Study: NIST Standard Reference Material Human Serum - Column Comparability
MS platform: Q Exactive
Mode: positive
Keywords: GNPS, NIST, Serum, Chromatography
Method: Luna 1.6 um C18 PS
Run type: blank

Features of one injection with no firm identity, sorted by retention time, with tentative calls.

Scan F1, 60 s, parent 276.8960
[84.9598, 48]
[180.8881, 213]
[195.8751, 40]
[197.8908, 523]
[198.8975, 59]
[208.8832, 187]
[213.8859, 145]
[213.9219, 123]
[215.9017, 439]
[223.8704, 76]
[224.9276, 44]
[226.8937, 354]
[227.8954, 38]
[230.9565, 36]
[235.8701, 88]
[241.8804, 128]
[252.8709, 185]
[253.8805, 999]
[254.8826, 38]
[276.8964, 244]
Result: Likely inorganic or metal-containing ion. Estimated probability 0.80.

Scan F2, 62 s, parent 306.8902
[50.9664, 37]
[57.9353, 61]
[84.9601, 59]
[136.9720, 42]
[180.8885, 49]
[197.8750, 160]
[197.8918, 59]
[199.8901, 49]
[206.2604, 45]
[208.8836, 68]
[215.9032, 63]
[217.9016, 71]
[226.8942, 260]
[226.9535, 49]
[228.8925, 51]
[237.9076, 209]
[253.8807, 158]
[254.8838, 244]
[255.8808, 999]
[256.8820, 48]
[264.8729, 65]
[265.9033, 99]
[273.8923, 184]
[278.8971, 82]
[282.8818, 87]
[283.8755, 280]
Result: Likely inorganic or metal-containing ion. Estimated probability 0.80.

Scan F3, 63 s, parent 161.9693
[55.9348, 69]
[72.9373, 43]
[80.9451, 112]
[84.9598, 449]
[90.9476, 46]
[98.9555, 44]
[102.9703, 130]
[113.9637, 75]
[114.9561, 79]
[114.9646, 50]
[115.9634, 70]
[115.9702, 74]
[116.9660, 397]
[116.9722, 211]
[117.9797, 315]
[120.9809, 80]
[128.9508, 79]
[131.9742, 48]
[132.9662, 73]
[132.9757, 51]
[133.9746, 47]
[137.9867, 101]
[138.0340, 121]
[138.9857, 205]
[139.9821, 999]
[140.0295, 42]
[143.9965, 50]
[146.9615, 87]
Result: Likely inorganic or metal-containing ion. Estimated probability 0.80.
